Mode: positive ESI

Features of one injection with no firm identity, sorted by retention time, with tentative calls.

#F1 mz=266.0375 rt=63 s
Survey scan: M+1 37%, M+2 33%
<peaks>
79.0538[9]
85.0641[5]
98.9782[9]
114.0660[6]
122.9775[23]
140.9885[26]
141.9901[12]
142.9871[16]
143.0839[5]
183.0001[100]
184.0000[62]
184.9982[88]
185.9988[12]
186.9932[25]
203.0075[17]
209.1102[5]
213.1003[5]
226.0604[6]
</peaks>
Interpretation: Fragments with one fitting formula: 114.0660 C4H8N3O+.

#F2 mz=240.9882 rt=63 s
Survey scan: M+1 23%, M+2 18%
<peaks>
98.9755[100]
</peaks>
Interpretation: Likely inorganic or metal-containing ion.

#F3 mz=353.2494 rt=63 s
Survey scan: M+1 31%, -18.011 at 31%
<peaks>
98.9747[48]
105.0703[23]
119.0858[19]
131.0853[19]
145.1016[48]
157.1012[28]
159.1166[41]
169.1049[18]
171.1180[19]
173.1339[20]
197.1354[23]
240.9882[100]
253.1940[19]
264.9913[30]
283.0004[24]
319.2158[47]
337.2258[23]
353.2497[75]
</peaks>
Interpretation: Ion formula probably C24H33O2+. Some main peaks are unassigned, so the spectrum may be mixed.

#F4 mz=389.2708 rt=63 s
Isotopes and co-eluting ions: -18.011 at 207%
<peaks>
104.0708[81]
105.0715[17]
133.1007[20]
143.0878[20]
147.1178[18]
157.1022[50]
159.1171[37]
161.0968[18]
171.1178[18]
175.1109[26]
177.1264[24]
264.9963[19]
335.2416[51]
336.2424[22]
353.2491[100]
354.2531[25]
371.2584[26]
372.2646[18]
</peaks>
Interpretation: Ion formula C24H37O4+; adduct and structure open. This scan alone may not settle the call.

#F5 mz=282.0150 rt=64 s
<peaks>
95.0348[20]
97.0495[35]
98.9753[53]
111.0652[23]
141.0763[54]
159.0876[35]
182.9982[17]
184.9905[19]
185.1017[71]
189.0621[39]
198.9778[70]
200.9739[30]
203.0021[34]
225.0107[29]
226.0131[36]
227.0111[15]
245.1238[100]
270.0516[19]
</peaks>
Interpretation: Fragments with one fitting formula: 95.0348 C3H3N4+.

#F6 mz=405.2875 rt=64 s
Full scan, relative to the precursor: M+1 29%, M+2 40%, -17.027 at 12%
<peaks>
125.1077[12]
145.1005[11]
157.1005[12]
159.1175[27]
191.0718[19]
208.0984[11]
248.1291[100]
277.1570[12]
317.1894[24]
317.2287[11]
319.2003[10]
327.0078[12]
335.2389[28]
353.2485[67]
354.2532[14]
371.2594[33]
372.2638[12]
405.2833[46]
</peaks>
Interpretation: Fragments with one fitting formula: 159.1175 C12H15+, 125.1077 C7H13N2+. Formula candidates: C22H37N4O3+ (71% of fragment height).

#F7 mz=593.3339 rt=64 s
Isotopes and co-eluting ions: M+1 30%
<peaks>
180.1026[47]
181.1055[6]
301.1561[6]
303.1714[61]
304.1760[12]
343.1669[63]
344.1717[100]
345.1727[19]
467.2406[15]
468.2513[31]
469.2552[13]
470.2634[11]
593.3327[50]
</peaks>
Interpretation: [M+H]+ of C33H44N4O6; best candidate, uncertain: Urobilinogen, CCC1=C(C)C(Cc2[nH]c(Cc3[nH]c(CC4NC(=O)C(C)=C4CC)c(C)c3CCC(=O)O)c(CCC(=O)O)c2C)NC1=O. Class: Tetrapyrroles and derivatives.
Peak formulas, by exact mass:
180.1026 C10H14NO2+
301.1561 C17H21N2O3+
303.1714 C17H23N2O3+
343.1669 C19H23N2O4+
344.1717 C14H24N4O6+•
467.2406 C26H33N3O5+•
468.2513 C26H34N3O5+
470.2634 C26H36N3O5+
593.3327 precursor
Chance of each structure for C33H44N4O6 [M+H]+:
Urobilinogen, CCC1=C(C)C(Cc2[nH]c(Cc3[nH]c(CC4NC(=O)C(C)=C4CC)c(C)c3CCC(=O)O)c(CCC(=O)O)c2C)NC1=O: 58%
CCC1=C(C)C(Cc2[nH]c(Cc3[nH]c(CC4NC(=O)C(CC)=C4C)c(C)c3CCC(=O)O)c(CCC(=O)O)c2C)NC1=O: 6%
something else: 36%

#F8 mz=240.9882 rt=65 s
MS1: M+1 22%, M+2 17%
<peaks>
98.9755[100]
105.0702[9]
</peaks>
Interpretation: Likely inorganic or metal-containing ion.

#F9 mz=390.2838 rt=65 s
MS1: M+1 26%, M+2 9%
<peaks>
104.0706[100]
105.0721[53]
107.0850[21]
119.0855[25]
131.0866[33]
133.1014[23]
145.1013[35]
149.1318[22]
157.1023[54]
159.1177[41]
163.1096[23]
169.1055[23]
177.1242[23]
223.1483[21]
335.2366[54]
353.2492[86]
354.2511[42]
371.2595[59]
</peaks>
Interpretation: Fragments with one fitting formula: 159.1177 C12H15+, 157.1023 C12H13+, 145.1013 C11H13+, 133.1014 C10H13+, 131.0866 C10H11+, 119.0855 C9H11+, 104.0706 C4H10NO2+.

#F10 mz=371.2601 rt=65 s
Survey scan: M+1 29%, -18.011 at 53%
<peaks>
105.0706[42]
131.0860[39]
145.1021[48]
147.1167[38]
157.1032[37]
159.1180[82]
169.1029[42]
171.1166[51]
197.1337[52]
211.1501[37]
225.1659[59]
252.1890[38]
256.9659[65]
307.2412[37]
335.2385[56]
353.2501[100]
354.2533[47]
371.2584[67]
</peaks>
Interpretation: Ion C24H35O3+, likely [M+H-2H2O]+ of C24H38O5; structure open.
Peak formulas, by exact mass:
105.0706 C8H9+
131.0860 C10H11+
145.1021 C11H13+
147.1167 C11H15+
159.1180 C12H15+
169.1029 C13H13+
171.1166 C13H15+
197.1337 C15H17+
211.1501 C16H19+
225.1659 C17H21+
252.1890 C19H24+•
307.2412 C23H31+ (loss of CH2O2 + H2O)
335.2385 C24H31O+ (loss of 2 H2O)
353.2501 C24H33O2+ (loss of H2O)
371.2584 precursor

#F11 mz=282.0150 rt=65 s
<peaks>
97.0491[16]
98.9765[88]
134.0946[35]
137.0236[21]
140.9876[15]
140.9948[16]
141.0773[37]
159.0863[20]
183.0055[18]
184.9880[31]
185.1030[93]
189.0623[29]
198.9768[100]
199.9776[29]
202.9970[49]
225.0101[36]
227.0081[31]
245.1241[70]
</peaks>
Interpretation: Mass differences fit C2H8NO4P to 140.9948.

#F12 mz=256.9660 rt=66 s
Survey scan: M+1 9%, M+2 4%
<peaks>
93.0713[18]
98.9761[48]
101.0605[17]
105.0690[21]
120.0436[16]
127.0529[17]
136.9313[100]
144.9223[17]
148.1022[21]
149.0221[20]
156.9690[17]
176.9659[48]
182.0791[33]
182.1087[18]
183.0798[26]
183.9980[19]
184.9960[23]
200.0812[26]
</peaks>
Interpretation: Unassigned.

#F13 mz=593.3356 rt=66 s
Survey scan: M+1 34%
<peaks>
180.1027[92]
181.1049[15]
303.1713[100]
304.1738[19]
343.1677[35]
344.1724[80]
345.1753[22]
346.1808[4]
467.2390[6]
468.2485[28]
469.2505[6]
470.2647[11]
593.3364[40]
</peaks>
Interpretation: [M+H]+ of C33H44N4O6; best candidate, uncertain: Urobilinogen, CCC1=C(C)C(Cc2[nH]c(Cc3[nH]c(CC4NC(=O)C(C)=C4CC)c(C)c3CCC(=O)O)c(CCC(=O)O)c2C)NC1=O. Class: Tetrapyrroles and derivatives.
Peak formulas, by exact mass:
180.1027 C10H14NO2+
303.1713 C17H23N2O3+
343.1677 C19H23N2O4+
468.2485 C26H34N3O5+
470.2647 C26H36N3O5+
593.3364 precursor
Chance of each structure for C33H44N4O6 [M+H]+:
Urobilinogen, CCC1=C(C)C(Cc2[nH]c(Cc3[nH]c(CC4NC(=O)C(C)=C4CC)c(C)c3CCC(=O)O)c(CCC(=O)O)c2C)NC1=O: 63%
CCC1=C(C)C(Cc2[nH]c(Cc3[nH]c(CC4NC(=O)C(CC)=C4C)c(C)c3CCC(=O)O)c(CCC(=O)O)c2C)NC1=O: 6%
something else: 31%

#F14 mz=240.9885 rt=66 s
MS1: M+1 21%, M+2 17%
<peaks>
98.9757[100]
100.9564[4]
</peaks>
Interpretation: Likely inorganic or metal-containing ion.

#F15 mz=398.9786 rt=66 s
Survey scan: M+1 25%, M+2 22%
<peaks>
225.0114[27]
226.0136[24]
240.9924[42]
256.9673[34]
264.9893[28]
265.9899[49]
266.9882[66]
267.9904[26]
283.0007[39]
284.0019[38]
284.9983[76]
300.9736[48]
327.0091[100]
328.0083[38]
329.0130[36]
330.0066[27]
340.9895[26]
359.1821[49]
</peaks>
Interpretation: Unknown.

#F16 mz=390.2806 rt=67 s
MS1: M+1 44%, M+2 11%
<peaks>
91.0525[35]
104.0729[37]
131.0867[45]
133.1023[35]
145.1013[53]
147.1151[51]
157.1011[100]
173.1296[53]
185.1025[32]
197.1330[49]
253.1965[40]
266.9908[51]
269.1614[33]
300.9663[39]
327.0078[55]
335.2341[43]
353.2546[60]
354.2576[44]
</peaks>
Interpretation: Mass differences fit 2 H2O to 354.2576. Fragments with one fitting formula: 157.1011 C12H13+, 145.1013 C11H13+, 133.1023 C10H13+, 131.0867 C10H11+.

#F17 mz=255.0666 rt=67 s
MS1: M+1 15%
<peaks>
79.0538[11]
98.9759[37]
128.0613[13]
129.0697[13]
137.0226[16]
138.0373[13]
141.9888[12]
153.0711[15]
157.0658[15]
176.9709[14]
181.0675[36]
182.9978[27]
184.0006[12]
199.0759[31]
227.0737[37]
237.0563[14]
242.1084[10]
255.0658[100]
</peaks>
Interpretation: Ion formula C15H11O4+; adduct and structure open.

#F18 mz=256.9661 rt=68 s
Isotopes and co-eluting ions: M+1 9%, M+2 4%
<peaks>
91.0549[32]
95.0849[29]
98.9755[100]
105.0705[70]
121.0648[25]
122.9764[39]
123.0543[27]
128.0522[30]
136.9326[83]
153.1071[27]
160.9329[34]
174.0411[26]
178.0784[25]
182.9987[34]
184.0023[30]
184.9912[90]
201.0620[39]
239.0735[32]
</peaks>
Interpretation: No confident match or formula.

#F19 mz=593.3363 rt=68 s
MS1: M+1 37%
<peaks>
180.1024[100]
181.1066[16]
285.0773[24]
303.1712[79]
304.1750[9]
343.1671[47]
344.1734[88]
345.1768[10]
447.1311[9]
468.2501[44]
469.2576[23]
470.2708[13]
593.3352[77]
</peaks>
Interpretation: [M+H]+ of C33H44N4O6; best candidate, uncertain: Urobilinogen, CCC1=C(C)C(Cc2[nH]c(Cc3[nH]c(CC4NC(=O)C(C)=C4CC)c(C)c3CCC(=O)O)c(CCC(=O)O)c2C)NC1=O.
Peak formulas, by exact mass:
180.1024 C10H14NO2+
303.1712 C17H23N2O3+
343.1671 C19H23N2O4+
344.1734 C19H24N2O4+•
468.2501 C26H34N3O5+
469.2576 C28H37O6+
470.2708 C31H36NO3+
593.3352 precursor
Chance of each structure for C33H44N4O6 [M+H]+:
Urobilinogen, CCC1=C(C)C(Cc2[nH]c(Cc3[nH]c(CC4NC(=O)C(C)=C4CC)c(C)c3CCC(=O)O)c(CCC(=O)O)c2C)NC1=O: 61%
CCC1=C(C)C(Cc2[nH]c(Cc3[nH]c(CC4NC(=O)C(CC)=C4C)c(C)c3CCC(=O)O)c(CCC(=O)O)c2C)NC1=O: 6%
something else: 33%

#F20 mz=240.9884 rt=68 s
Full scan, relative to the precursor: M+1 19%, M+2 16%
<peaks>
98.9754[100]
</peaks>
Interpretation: Likely inorganic or metal-containing ion.

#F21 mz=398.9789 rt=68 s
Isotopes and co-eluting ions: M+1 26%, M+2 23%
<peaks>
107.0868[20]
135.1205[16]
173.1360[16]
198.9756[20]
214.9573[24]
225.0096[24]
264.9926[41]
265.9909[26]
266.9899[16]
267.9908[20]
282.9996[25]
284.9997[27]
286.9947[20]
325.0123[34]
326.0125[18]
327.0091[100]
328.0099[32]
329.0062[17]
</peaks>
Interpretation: Fragments with one fitting formula: 107.0868 C8H11+.

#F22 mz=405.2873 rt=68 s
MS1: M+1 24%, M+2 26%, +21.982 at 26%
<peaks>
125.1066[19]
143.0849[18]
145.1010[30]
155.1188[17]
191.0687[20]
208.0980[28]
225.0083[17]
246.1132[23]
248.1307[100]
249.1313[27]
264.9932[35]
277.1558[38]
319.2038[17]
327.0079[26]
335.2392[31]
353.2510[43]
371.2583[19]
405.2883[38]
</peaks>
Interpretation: Fragments with one fitting formula: 155.1188 C8H15N2O+, 145.1010 C11H13+.

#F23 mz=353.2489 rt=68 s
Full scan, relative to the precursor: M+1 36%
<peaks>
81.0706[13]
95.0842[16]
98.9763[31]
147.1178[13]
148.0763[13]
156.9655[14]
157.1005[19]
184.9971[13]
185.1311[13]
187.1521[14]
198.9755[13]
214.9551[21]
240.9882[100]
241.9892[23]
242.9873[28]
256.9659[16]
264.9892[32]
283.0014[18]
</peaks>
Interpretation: Ion formula probably C24H33O2+. This ion alone may not settle the call. Some main peaks are unassigned, so the spectrum may be mixed.

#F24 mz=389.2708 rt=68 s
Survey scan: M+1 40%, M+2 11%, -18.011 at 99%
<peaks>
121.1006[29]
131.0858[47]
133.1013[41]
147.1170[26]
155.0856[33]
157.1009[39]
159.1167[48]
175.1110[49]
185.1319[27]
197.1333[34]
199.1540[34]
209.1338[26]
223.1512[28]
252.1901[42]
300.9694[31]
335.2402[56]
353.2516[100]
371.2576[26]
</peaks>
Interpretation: Ion formula C24H37O4+; adduct and structure open.
Peak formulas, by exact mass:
121.1006 C9H13+
131.0858 C10H11+
133.1013 C10H13+
147.1170 C11H15+
155.0856 C12H11+
157.1009 C12H13+
159.1167 C12H15+
185.1319 C14H17+
197.1333 C15H17+
209.1338 C16H17+
335.2402 C24H31O+ (loss of 3 H2O)
371.2576 C24H35O3+ (loss of H2O)

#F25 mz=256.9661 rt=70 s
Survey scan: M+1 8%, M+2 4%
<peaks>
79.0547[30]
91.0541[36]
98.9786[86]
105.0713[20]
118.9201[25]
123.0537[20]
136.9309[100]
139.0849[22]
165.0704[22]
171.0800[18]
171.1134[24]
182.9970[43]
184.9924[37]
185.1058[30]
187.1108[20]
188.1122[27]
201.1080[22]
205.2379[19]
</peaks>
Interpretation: Not annotated.
